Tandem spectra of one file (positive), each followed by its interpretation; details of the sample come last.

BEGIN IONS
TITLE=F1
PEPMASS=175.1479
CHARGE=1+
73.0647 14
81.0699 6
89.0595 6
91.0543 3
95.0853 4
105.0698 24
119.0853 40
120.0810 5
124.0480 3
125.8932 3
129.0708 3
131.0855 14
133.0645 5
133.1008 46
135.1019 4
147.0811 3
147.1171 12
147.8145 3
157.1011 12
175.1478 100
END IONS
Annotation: Mass differences fit C2H4 to 147.1171, C3H6 to 133.1008, C4H8 to 119.0853. Candidate ion formulas, none certain: C13H19+ 0.82. Assuming C13H19+: assigned ions: 147.1171 C11H15+, 133.1008 C10H13+, 131.0855 C10H11+, 119.0853 C9H11+, 105.0698 C8H9+, 95.0853 C7H11+, 91.0543 C7H7+, 81.0699 C6H9+. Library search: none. Observed at 9.7 min.

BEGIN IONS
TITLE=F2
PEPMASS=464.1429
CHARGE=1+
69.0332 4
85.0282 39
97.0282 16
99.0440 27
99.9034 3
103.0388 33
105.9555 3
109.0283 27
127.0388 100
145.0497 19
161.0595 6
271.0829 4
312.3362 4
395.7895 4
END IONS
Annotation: By mass alone: 127.0388 C6H7O3+, 109.0283 C6H5O2+, 103.0388 C4H7O3+, 99.0440 C5H7O2+, 97.0282 C5H5O2+, 85.0282 C4H5O2+. No formula scored well. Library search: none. Observed at 8.9 min.

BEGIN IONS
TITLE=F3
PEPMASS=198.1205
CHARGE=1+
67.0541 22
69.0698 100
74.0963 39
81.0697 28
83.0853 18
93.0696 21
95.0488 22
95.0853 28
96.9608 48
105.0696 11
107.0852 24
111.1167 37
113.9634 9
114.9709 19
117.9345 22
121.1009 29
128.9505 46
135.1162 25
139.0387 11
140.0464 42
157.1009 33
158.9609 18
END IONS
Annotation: By mass alone: 74.0963 C4H12N+, 69.0698 C5H9+. No formula scored well. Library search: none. Observed at 9.2 min.

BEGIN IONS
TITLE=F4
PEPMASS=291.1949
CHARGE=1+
79.0543 5 C6H7+
81.0697 7 C6H9+
91.0542 6 C7H7+
93.0702 5 C7H9+
123.0439 43 C7H7O2+
139.0385 100 C7H7O3+
140.0422 6
147.0435 19 C9H7O2+
157.0838 11
165.0546 11 C9H9O3+
175.9586 5
207.0648 11
245.0467 5
274.9221 6
END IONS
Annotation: Likely formula C18H26O3 ([M+H]+, ion C18H27O3+). Confidence 0.72. Observed at 9.5 min.

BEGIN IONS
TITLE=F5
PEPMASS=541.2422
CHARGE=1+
123.0435 6 C7H7O2+
131.0491 4 C9H7O+
137.0593 100 C8H9O2+
138.0630 4
151.0747 24 C9H11O2+
153.0541 4
157.0644 3
161.0590 5 C10H9O2+
163.0750 16 C10H11O2+
175.0750 17 C11H11O2+
179.0695 6 C10H11O3+
189.0907 23 C12H13O2+
201.0910 4
219.1010 67 C13H15O3+
220.1045 3
227.1064 4 C15H15O2+
267.1013 3
285.1099 6
287.1285 3
388.1335 4
388.2474 3
END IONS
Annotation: Likely formula C30H36O9 ([M+H]+, ion C30H37O9+). Confidence 0.87. Observed at 9.5 min.

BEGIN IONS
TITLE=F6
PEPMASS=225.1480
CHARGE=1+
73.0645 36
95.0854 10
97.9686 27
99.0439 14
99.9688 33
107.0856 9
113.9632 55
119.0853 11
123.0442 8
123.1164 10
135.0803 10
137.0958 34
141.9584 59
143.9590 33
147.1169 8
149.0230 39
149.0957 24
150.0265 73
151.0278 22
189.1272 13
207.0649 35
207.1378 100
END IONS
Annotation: Likely formula C13H20O3 ([M+H]+, ion C13H21O3+). Some main peaks are unassigned, so the spectrum may be mixed. Observed at 8.7 min.

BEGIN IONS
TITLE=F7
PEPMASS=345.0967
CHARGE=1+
75.0260 32
105.0334 3
117.0729 4
123.0438 60 C7H7O2+
137.0594 6 C8H9O2+
147.0441 22 C9H7O2+
163.0384 3
165.0548 13 C9H9O3+
175.0386 31 C10H7O3+
177.0555 9
187.0389 4
189.0541 3
193.0493 100 C10H9O4+
194.0513 3
203.0334 4
205.0497 12 C11H9O4+
217.0503 4
253.0848 4
286.2199 16
304.2316 4
327.0831 10
END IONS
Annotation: Likely formula C18H16O7 ([M+H]+, ion C18H17O7+). Confidence 0.83. Observed at 8.9 min.

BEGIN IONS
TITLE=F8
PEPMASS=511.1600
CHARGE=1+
123.0439 88 C7H7O2+
137.0600 16 C8H9O2+
147.0438 9 C9H7O2+
151.0387 52 C8H7O3+
161.0596 5 C10H9O2+
165.0547 19 C9H9O3+
177.0547 24 C10H9O3+
189.0548 23 C11H9O3+
200.2399 3
219.0644 100 C12H11O4+
220.0701 5
231.0657 9 C13H11O4+
341.1030 17
371.1127 5 C20H19O7+
390.2851 4
395.2933 4
END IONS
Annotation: Tentative composition C27H27O10+. Confidence 0.64. Observed at 9.2 min.

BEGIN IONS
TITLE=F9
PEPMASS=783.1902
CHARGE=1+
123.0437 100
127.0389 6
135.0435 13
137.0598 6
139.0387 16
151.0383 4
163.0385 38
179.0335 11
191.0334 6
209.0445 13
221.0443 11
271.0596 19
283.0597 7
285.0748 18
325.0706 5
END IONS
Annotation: By mass alone: 139.0387 C7H7O3+, 137.0598 C8H9O2+, 127.0389 C6H7O3+, 123.0437 C7H7O2+. No formula scored well. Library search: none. Observed at 9.3 min.

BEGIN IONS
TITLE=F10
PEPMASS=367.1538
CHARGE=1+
133.0282 3
137.0595 100 C8H9O2+
138.0628 14
151.0383 11 C8H7O3+
END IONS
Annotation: [M+H]+ of C22H22O5; best candidate, uncertain: Cyclovalone, COc1cc(C=C2CCCC(=Cc3ccc(O)c(OC)c3)C2=O)ccc1O. Confidence 0.69. Observed at 9.5 min.
Structure candidates for C22H22O5 [M+H]+, most likely first: Cyclovalone, COc1cc(C=C2CCCC(=Cc3ccc(O)c(OC)c3)C2=O)ccc1O 69% | something else 31%

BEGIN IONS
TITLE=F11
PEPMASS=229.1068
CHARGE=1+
64.0409 5
67.0540 6 C5H7+
81.0696 12 C6H9+
88.8797 5
95.0853 100 C7H11+
99.0437 7 C5H7O2+
105.0696 12 C8H9+
109.0640 6 C7H9O+
109.1016 7 C8H13+
123.0800 74 C8H11O+
128.9507 6
141.0907 42 C8H13O2+ loss of C3H4O3
145.9297 24
155.1064 95 C9H15O2+ loss of C2H2O3
156.1089 5
163.9398 8
165.0894 8
169.0858 9 C9H13O3+ loss of C2H4O2
180.8830 6
190.9447 6
193.0858 6 C11H13O3+ loss of 2 H2O
197.7921 6
END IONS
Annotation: Likely formula C11H16O5 ([M+H]+, ion C11H17O5+). Confidence 0.78. Observed at 8.8 min.

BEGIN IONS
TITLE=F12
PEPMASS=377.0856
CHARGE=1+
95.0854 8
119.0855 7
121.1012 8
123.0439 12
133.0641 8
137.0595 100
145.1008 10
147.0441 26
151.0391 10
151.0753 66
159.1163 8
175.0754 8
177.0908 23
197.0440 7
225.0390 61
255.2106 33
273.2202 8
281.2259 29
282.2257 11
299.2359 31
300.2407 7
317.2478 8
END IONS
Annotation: Candidate ion formulas, none certain: C18H17O9+ 0.60. Assuming C18H17O9+: peaks explained: 225.0390 C10H9O6+, 197.0440 C9H9O5+, 177.0908 C11H13O2+, 175.0754 C11H11O2+, 151.0753 C9H11O2+, 151.0391 C8H7O3+, 147.0441 C9H7O2+, 145.1008 C11H13+, 137.0595 C8H9O2+, 133.0641 C9H9O+, 123.0439 C7H7O2+, 119.0855 C9H11+, 95.0854 C7H11+. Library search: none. Observed at 9.7 min.

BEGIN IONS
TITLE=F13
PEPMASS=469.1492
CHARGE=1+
123.0440 100 C7H7O2+
137.0583 18
139.0386 70 C7H7O3+
147.0440 51 C9H7O2+
163.0390 52 C9H7O3+
165.0182 97 C8H5O4+
165.0546 41 C9H9O3+
179.0336 8 C9H7O4+
183.0290 13 C8H7O5+
193.0496 22 C10H9O4+
195.0284 10 C9H7O5+
269.2105 7
271.0602 27 C15H11O5+
299.0547 61 C16H11O6+
299.0910 40 C17H15O5+
317.0655 32 C16H13O7+
373.3325 7
383.4521 6
END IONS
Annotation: Tentative composition C25H25O9+. Confidence 0.79. Observed at 8.9 min.
Structure candidates for C25H24O9 [M+H]+, most likely first: COc1cc(C2Oc3cc(C4Oc5cc(O)cc(O)c5CC4O)ccc3OC2CO)ccc1O 14% | CCOc1c(O)cc(C(=O)CC2Cc3c(O)cc(O)cc3OC2c2ccc(O)c(O)c2)cc1O 4% | something else 82%

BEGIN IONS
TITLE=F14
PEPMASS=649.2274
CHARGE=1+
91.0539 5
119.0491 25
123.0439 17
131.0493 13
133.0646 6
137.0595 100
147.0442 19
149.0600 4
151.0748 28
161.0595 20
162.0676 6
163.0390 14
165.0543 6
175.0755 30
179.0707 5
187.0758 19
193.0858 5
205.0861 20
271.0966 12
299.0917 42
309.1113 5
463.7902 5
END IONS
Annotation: Candidate ion formulas, none certain: C35H37O12+ 0.76. If right, neutral C35H36O12, [M+H]+. Assuming C35H37O12+: peaks explained: 309.1113 C19H17O4+, 299.0917 C17H15O5+, 271.0966 C16H15O4+, 205.0861 C12H13O3+, 193.0858 C11H13O3+, 187.0758 C12H11O2+, 179.0707 C10H11O3+, 175.0755 C11H11O2+, 165.0543 C9H9O3+, 163.0390 C9H7O3+, 161.0595 C10H9O2+, 151.0748 C9H11O2+, 149.0600 C9H9O2+, 147.0442 C9H7O2+, 137.0595 C8H9O2+, 133.0646 C9H9O+, 131.0493 C9H7O+, 123.0439 C7H7O2+, 119.0491 C8H7O+, 91.0539 C7H7+. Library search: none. Observed at 9.1 min.

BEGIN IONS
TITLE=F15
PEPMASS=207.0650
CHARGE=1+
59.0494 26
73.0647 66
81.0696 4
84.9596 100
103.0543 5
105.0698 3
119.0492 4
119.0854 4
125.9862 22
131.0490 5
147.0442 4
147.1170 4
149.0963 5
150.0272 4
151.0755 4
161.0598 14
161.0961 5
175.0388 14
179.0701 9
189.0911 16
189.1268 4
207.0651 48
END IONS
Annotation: Likely formula C11H10O4 ([M+H]+, ion C11H11O4+). Observed at 9.1 min.

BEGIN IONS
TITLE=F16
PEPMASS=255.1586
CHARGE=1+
65.0387 22 C5H5+
67.0542 55 C5H7+
79.0541 5 C6H7+
81.0695 17 C6H9+
85.0645 5 C5H9O+
93.0333 10 C6H5O+
93.0696 13 C7H9+
95.0853 13 C7H11+
105.0695 5 C8H9+
107.0854 10 C8H11+
109.1010 100 C8H13+
119.0854 11 C9H11+
121.0282 12 C7H5O2+
121.1010 14 C9H13+
127.1115 14 C8H15O+
131.0853 6 C10H11+
133.1011 5 C10H13+
145.1009 14 C11H13+
151.1116 5 C10H15O+
159.1166 6 C12H15+ loss of C2H8O4
201.1631 12
214.2169 11
END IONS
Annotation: Likely formula C14H22O4 ([M+H]+, ion C14H23O4+). Confidence 0.80. Observed at 9.0 min.

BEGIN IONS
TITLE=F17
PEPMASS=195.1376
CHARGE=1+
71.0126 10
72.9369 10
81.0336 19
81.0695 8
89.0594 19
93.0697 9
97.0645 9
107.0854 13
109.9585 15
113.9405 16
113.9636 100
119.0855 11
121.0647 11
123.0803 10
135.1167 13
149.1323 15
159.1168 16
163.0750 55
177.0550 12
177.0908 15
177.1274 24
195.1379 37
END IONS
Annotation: Likely formula C12H18O2 ([M+H]+, ion C12H19O2+). Some main peaks are unassigned, so the spectrum may be mixed. Observed at 8.9 min.

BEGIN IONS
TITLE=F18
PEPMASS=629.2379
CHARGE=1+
119.1582 5
122.9288 6
137.0593 100 C8H9O2+
149.0594 13 C9H9O2+
151.0753 5 C9H11O2+
161.0594 23 C10H9O2+
211.0748 7 C14H11O2+
221.0593 8 C15H9O2+
223.0597 24 C11H11O5+
237.0919 7
253.0856 8 C16H13O3+
257.8639 6
265.0846 28 C17H13O3+
271.0963 45 C16H15O4+
285.1120 25 C17H17O4+
297.1115 38 C18H17O4+
600.2074 6
END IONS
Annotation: Tentative composition C36H37O10+. Confidence 0.53. Observed at 9.2 min.

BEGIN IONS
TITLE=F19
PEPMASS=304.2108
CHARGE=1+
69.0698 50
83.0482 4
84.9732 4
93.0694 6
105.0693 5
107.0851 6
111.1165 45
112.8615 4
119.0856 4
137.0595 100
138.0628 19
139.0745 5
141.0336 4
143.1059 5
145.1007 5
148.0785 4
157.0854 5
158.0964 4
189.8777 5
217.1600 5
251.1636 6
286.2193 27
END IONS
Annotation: By mass alone: 157.0854 C8H13O3+, 111.1165 C8H15+, 107.0851 C8H11+, 93.0694 C7H9+, 69.0698 C5H9+. Candidate ion formulas, none certain: C15H30NO5+ 0.42. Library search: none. Observed at 9.1 min.

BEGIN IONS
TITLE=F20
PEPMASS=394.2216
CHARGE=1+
121.0647 6 C8H9O+
131.0488 4
133.0646 32 C9H9O+
136.0520 4
137.0595 100 C8H9O2+
138.0630 3
147.0803 10 C10H11O+
151.0751 95 C9H11O2+
152.0784 4
163.0751 12 C10H11O2+
165.0908 10 C10H13O2+
177.0907 44 C11H13O2+
189.0909 4 C12H13O2+
203.1063 11 C13H15O2+
217.1222 7 C14H17O2+
255.2107 4
273.2198 3
309.1479 3
326.1505 12 C20H22O4+•
END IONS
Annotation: Tentatively COc1cc(CC(CO)C(CO)Cc2ccc(OC)c(OC)c2)ccc1O or a related isomer (C21H28O6, [M+NH4]+). Class: Dibenzylbutane lignans. Confidence 0.51. Observed at 9.7 min.

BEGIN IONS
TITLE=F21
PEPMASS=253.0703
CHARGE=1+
105.0698 6 C8H9+
107.0854 9 C8H11+
109.1010 10
119.0854 9 C9H11+
133.1009 10
147.1165 7
149.1323 7
159.1164 12
174.0312 6 C10H6O3+•
175.1118 6
175.1479 10
177.1265 7
189.1635 8
192.0414 9 C10H8O4+•
199.1479 10
202.0259 6 C11H6O4+•
217.1585 16
220.0363 24 C11H8O5+•
223.0234 21 C10H7O6+ loss of C2H6
235.1687 9
238.0469 31 C11H10O6+•
253.0702 100 C12H13O6+ (precursor)
END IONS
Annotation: Tentative composition C12H13O6+. Confidence 0.60. Observed at 9.6 min.

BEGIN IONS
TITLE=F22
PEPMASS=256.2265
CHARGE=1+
81.0697 59 C6H9+
93.0698 31 C7H9+
95.0855 41 C7H11+
105.0699 45 C8H9+
107.0855 47 C8H11+
109.1010 54 C8H13+
119.0851 48 C9H11+
121.1010 33 C9H13+
133.1011 63 C10H13+
135.1167 35 C10H15+
145.1013 38
147.1168 55
149.1324 38
159.1164 60
161.1326 29 C12H17+ loss of C3H13NO2
163.1481 25 C12H19+ loss of C3H11NO2
175.1480 54 C13H19+ loss of C2H11NO2
201.1634 60
202.1677 28
203.1789 100 C15H23+ loss of 2 H2O + NH3
219.1735 49
221.1903 30 C15H25O+ loss of H2O + NH3
END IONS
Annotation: Likely formula C15H26O2 ([M+NH4]+, ion C15H30NO2+). Confidence 0.86. Observed at 9.6 min.

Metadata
Listed for the study as a whole: Aspergillaceae sp., Meruliaceae sp.
Instrument: Q Exactive Plus
Study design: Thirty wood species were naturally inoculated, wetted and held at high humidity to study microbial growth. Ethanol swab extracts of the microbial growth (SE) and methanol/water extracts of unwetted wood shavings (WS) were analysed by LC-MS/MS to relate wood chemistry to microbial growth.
Material: unwetted wood shavings
Extract: 50/50 methanol/water
Study: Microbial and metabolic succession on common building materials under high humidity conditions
